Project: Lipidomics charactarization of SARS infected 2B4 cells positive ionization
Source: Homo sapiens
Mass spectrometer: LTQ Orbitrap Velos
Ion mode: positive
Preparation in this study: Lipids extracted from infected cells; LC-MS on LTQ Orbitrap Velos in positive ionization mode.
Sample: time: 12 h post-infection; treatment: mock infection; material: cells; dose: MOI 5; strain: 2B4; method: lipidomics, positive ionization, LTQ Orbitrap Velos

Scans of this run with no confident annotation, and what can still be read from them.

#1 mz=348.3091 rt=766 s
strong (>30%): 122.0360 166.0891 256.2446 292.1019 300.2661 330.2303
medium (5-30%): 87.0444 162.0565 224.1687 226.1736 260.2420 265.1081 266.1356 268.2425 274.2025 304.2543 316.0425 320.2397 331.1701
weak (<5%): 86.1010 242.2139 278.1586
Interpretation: The ion is C19H42NO4+. A better scan would help confirm this.

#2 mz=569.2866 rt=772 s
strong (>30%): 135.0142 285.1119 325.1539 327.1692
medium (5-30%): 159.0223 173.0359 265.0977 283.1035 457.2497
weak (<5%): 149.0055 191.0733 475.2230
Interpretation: [M+H]+ of C36H40O6; a weak lead is CC(C)(c1ccc(O)cc1)c1ccc(OCC(O)COc2ccc(C(C)(C)c3ccc(OCC4CO4)cc3)cc2)cc1 or something close to it. Class: Benzene and substituted derivatives. A better scan would help confirm this.
Peak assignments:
  265.0977: C21H13+
  285.1119: C17H17O4+
  325.1539: C24H21O+
  327.1692: C24H23O+
  457.2497: C34H33O+
Chance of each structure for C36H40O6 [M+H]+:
  0.22 CC1(C)c2ccc(cc2)OCC(O)COc2ccc(cc2)C(C)(C)c2ccc(cc2)OCC(O)COc2ccc1cc2
  0.18 CC(C)(c1ccc(O)cc1)c1ccc(OCC(O)COc2ccc(C(C)(C)c3ccc(OCC4CO4)cc3)cc2)cc1
  0.60 other

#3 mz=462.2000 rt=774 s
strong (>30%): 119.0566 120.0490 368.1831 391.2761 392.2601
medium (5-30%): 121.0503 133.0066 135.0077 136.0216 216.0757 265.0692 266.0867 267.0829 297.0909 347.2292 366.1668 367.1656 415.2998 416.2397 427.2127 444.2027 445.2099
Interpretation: Best ion formula, uncertain: C26H28N3O5+. A better scan would help confirm this.

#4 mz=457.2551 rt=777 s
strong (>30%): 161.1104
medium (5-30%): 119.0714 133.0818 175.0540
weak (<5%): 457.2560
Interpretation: Best ion formula, uncertain: C27H37O6+. A better scan would help confirm this. Some main peaks are unassigned, so the spectrum may be mixed.

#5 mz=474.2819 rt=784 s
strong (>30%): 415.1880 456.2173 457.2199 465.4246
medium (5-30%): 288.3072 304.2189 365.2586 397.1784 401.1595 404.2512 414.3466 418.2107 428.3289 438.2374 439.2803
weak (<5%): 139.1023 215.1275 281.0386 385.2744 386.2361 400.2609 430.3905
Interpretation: Best ion formula, uncertain: C27H40NO6+. A better scan would help confirm this. Some main peaks are unassigned, so the spectrum may be mixed.

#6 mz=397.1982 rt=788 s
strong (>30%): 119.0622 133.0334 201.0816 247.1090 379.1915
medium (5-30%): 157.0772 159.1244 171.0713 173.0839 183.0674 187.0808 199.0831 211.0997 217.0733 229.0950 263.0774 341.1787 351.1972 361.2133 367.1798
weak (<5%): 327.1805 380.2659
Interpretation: Best ion formula, uncertain: C24H29O5+. A better scan would help confirm this. Some main peaks are unassigned, so the spectrum may be mixed.

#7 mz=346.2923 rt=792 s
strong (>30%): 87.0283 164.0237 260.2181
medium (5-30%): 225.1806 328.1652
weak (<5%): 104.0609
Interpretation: The ion is C19H40NO4+. A better scan would help confirm this. Some main peaks are unassigned, so the spectrum may be mixed.

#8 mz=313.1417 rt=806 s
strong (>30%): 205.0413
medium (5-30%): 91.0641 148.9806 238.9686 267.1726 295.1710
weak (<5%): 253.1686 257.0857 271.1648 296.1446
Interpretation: The ion is C19H21O4+. A better scan would help confirm this. Some main peaks are unassigned, so the spectrum may be mixed.

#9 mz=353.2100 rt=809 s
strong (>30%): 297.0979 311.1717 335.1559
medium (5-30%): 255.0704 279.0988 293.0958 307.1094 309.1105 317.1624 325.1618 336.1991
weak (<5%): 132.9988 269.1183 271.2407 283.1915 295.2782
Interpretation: Best ion formula, uncertain: C23H29O3+. A better scan would help confirm this. Some main peaks are unassigned, so the spectrum may be mixed.

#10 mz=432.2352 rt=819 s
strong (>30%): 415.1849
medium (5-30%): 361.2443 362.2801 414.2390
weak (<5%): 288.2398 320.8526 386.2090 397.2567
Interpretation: Best ion formula, uncertain: C24H34NO6+. A better scan would help confirm this. Some main peaks are unassigned, so the spectrum may be mixed.

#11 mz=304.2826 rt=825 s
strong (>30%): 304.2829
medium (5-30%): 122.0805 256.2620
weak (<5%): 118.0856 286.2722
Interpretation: [M+H]+ of C17H37NO3; a weak lead is N,N-bis(2-hydroxyethyl)tridecan-1-amine oxide, CCCCCCCCCCCCC[N+]([O-])(CCO)CCO or something close to it.
Peak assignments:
  118.0856: C5H12NO2+
  122.0805: C4H12NO3+
  256.2620: C16H34NO+ loss of CH4O2
  286.2722: C17H36NO2+ loss of H2O
  304.2829: C17H38NO3+ precursor
Chance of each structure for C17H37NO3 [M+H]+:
  0.39 N,N-bis(2-hydroxyethyl)tridecan-1-amine oxide, CCCCCCCCCCCCC[N+]([O-])(CCO)CCO
  0.61 other

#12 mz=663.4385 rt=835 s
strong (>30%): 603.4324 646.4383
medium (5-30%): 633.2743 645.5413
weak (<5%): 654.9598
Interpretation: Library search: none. Candidate ion formulas, none certain: C45H59O4+ (score 0.12, explains 59%).

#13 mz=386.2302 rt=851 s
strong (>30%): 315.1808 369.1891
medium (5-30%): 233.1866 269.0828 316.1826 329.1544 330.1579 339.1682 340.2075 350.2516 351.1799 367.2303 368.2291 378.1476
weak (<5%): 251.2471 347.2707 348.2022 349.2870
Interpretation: Best ion formula, uncertain: C23H32NO4+. A better scan would help confirm this. Some main peaks are unassigned, so the spectrum may be mixed.

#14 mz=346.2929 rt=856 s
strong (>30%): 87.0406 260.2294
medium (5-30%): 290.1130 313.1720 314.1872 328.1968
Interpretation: Best ion formula, uncertain: C19H40NO4+. A better scan would help confirm this. Some main peaks are unassigned, so the spectrum may be mixed.

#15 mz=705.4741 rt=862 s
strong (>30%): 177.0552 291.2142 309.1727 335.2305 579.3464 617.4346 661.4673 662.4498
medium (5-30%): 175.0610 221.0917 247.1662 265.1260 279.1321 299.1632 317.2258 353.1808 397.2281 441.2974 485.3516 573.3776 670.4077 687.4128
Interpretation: Best ion formula, uncertain: C37H69O12+. A better scan would help confirm this.

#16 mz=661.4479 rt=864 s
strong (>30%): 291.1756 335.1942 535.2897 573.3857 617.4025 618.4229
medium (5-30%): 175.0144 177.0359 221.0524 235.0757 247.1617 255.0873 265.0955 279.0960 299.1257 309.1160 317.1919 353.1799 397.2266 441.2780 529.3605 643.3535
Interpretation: Best ion formula, uncertain: C35H65O11+. A better scan would help confirm this. Some main peaks are unassigned, so the spectrum may be mixed.

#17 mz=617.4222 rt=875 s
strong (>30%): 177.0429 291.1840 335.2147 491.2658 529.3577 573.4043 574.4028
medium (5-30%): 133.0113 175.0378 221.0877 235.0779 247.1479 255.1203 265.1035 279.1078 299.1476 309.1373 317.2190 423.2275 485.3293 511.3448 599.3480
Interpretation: The ion is C33H61O10+. A better scan would help confirm this. Some main peaks are unassigned, so the spectrum may be mixed.

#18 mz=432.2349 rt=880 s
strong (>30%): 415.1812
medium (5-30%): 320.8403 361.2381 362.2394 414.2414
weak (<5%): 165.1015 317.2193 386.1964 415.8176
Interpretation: Best ion formula, uncertain: C24H34NO6+. A better scan would help confirm this. Some main peaks are unassigned, so the spectrum may be mixed.

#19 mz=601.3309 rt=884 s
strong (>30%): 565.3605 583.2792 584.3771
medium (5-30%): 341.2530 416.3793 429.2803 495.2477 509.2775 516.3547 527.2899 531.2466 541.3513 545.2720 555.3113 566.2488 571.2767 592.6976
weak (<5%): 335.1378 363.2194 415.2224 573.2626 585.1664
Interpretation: Best ion formula, uncertain: C27H54O12P+. A better scan would help confirm this. Some main peaks are unassigned, so the spectrum may be mixed.

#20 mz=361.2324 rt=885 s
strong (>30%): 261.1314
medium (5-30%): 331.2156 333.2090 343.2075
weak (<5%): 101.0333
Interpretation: Best ion formula, uncertain: C20H34NaO4+. This ion alone may not settle the call. Some main peaks are unassigned, so the spectrum may be mixed.

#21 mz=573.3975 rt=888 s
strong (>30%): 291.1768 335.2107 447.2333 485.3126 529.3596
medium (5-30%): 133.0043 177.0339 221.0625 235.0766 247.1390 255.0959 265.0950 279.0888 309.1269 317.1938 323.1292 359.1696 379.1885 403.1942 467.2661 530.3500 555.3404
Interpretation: Best ion formula, uncertain: C31H57O9+. A better scan would help confirm this.

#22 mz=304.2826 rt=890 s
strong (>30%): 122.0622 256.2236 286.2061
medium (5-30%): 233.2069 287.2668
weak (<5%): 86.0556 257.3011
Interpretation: Best ion formula, uncertain: C17H38NO3+. A better scan would help confirm this.
